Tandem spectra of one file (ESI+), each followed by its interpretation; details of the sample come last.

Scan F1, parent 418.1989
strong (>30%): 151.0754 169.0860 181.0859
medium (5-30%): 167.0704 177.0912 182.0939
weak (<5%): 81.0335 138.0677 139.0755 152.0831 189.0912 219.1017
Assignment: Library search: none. Ranked ion formulas (unconfirmed): C19H33NO7P+, score 0.75. If C19H33NO7P+: fragments: 182.0939 C6H17NO3P+, 181.0859 C10H13O3+, 177.0912 C11H13O2+, 169.0860 C9H13O3+, 167.0704 C9H11O3+, 151.0754 C9H11O2+. It comes off at 484 s.

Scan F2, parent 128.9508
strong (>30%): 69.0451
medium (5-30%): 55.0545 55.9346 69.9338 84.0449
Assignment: Best ion formula, uncertain: C2H3Cl2O2+. This spectrum alone may not be enough to confirm it. Much of the strong signal is not assigned to this ion. It comes off at 484 s.

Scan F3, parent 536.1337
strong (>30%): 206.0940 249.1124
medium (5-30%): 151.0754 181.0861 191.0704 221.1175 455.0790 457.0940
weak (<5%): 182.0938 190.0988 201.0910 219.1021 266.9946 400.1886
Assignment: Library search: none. Ranked ion formulas (unconfirmed): C31H22NO8+, score 0.37; C23H26N3O10S+, score 0.11. Small ions: 151.0754 C9H11O2+. It comes off at 484 s.

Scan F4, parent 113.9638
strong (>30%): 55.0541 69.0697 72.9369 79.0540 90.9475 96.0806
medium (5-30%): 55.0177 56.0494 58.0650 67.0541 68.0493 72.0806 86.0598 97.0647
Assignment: Likely iron adduct ion: FeC2H4NO+. A better scan would help confirm this. Confidence 0.95. It comes off at 484 s.

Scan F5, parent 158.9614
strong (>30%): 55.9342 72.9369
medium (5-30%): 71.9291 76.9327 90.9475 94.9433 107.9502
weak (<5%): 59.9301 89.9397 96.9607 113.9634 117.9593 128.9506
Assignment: Likely inorganic or metal-containing ion. Confidence 0.80. It comes off at 484 s.

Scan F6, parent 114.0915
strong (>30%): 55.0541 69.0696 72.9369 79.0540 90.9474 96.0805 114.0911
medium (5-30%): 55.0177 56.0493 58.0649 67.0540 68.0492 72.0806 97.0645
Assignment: Likely formula C6H11NO ([M+H]+, ion C6H12NO+). Confidence 0.79. It comes off at 485 s.
Possible structures (probability): Caprolactam, OC1=NCCCCC1 as [M+H]+ 12%; Aminocaproic acid, NCCCCCC(=O)O as [M+H-H2O]+ 4%; Leucine, CC(C)CC(N)C(=O)O as [M+H-H2O]+ 4%; 3-iminohexan-2-one, CCCC(=N)C(C)=O as [M+H]+ 3%; none of these 77%
Annotated peaks: 55.0177 = C3H3O+ (loss of C3H9N); 55.0541 = C4H7+ (loss of C2H5NO); 56.0493 = C3H6N+ (loss of C3H6O); 58.0649 = C3H8N+ (loss of C3H4O); 67.0540 = C5H7+ (loss of CH5NO); 68.0492 = C4H6N+ (loss of C2H6O); 69.0696 = C5H9+ (loss of CH3NO); 72.0806 = C4H10N+ (loss of C2H2O); 79.0540 = C6H7+ (loss of H2O + NH3); 96.0805 = C6H10N+ (loss of H2O); 97.0645 = C6H9O+ (loss of NH3); 114.0911 = C6H12NO+ precursor

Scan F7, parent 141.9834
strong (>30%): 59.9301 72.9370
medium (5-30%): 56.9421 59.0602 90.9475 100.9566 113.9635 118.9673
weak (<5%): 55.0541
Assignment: Likely inorganic or metal-containing ion. Confidence 0.80. It comes off at 486 s.

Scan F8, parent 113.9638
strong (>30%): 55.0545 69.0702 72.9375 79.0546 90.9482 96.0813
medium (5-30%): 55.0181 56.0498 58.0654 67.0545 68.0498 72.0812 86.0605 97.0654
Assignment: Likely iron adduct ion: FeC2H4NO+. A better scan would help confirm this. Confidence 0.95. It comes off at 487 s.

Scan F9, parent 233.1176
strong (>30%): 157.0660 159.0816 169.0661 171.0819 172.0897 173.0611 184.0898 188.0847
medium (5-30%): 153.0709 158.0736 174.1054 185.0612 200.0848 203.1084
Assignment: The ion is C14H17O3+. A better scan would help confirm this. It comes off at 488 s.

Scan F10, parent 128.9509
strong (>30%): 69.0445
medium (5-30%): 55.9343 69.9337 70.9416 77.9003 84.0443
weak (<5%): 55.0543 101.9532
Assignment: Best ion formula, uncertain: C2H3Cl2O2+. This spectrum alone may not be enough to confirm it. Much of the strong signal is not assigned to this ion. It comes off at 489 s.

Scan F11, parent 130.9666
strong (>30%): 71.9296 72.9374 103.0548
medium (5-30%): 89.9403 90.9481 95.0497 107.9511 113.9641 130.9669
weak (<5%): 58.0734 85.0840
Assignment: Likely inorganic or metal-containing ion. Confidence 0.80. It comes off at 489 s.

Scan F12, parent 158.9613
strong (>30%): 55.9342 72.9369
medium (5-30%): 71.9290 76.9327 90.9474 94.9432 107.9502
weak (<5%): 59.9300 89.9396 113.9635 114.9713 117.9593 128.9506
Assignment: Likely inorganic or metal-containing ion. Confidence 0.80. It comes off at 489 s.

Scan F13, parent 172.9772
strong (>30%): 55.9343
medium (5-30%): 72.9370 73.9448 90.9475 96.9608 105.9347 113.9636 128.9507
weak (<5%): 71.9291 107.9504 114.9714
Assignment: Likely inorganic or metal-containing ion. Confidence 0.80. It comes off at 490 s.

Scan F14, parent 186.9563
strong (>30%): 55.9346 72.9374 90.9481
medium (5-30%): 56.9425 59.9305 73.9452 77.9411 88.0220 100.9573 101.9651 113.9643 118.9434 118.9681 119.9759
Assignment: Likely inorganic or metal-containing ion. Confidence 0.80. It comes off at 490 s.

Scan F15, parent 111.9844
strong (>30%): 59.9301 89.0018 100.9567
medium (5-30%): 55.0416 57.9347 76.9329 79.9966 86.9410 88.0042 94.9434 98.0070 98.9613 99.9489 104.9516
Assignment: Likely inorganic or metal-containing ion. Confidence 0.80. It comes off at 491 s.

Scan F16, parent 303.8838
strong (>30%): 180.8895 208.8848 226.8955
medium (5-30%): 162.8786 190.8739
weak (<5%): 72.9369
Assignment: Likely inorganic or metal-containing ion. Confidence 0.80. It comes off at 491 s.

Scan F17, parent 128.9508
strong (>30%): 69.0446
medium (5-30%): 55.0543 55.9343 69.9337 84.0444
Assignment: Best ion formula, uncertain: C2H3Cl2O2+. This spectrum alone may not be enough to confirm it. Much of the strong signal is not assigned to this ion. It comes off at 491 s.

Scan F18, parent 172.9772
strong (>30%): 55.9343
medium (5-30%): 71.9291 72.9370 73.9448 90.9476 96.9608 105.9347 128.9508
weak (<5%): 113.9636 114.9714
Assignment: Likely inorganic or metal-containing ion. Confidence 0.80. It comes off at 492 s.

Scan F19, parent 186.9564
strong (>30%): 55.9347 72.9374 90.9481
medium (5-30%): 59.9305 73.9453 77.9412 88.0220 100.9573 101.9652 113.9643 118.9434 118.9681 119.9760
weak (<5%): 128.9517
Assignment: Likely inorganic or metal-containing ion. Confidence 0.80. It comes off at 493 s.

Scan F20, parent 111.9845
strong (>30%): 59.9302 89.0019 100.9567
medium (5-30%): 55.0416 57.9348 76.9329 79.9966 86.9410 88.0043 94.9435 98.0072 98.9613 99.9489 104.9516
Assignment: Likely inorganic or metal-containing ion. Confidence 0.80. It comes off at 494 s.

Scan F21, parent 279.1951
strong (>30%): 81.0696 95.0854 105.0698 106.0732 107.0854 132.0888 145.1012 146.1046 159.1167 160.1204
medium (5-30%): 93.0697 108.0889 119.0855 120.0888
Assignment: Best ion formula, uncertain: C17H27O3+. This ion alone may not settle the call. Much of the strong signal is not assigned to this ion. It comes off at 494 s.

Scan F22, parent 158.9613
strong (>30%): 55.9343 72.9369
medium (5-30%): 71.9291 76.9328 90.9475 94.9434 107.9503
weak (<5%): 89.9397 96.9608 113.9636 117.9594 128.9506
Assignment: Likely inorganic or metal-containing ion. Confidence 0.80. It comes off at 495 s.

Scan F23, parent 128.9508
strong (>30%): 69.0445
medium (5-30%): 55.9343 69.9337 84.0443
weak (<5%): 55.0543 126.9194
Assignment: Best ion formula, uncertain: C2H3Cl2O2+. This spectrum alone may not be enough to confirm it. Much of the strong signal is not assigned to this ion. It comes off at 495 s.

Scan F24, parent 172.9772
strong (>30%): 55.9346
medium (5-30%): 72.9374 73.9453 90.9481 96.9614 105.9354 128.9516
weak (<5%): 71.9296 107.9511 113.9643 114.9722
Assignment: Likely inorganic or metal-containing ion. Confidence 0.80. It comes off at 495 s.

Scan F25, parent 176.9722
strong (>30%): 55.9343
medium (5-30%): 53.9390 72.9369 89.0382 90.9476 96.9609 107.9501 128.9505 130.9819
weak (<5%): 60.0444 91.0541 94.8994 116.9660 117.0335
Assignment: Likely inorganic or metal-containing ion. Confidence 0.80. It comes off at 496 s.

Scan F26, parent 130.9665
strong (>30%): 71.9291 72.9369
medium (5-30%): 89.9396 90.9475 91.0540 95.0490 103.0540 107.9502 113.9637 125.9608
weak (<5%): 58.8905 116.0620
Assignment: Likely inorganic or metal-containing ion. Confidence 0.80. It comes off at 496 s.

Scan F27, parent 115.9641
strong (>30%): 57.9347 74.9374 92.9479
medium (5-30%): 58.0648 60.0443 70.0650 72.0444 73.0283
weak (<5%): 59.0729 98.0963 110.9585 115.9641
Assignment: Likely nickel adduct ion: NiC2H4NO+. Confidence 0.86. It comes off at 497 s.

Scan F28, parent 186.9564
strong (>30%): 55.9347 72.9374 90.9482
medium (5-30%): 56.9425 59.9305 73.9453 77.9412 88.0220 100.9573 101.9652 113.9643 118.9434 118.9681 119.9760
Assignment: Likely inorganic or metal-containing ion. Confidence 0.80. It comes off at 497 s.

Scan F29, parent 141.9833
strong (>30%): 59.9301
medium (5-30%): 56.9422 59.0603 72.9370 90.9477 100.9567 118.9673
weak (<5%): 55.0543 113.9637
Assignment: Likely inorganic or metal-containing ion. Confidence 0.80. It comes off at 497 s.

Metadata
Organism or sample type: Piper
Instrument: Orbitrap ID-X
Study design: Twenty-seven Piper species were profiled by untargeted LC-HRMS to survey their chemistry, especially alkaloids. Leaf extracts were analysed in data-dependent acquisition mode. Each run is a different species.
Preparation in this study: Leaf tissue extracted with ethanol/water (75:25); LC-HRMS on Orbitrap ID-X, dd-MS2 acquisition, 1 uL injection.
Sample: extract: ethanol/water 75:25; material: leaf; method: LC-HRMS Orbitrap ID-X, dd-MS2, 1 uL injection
Study: Piper Plants LC-HRMS Screening
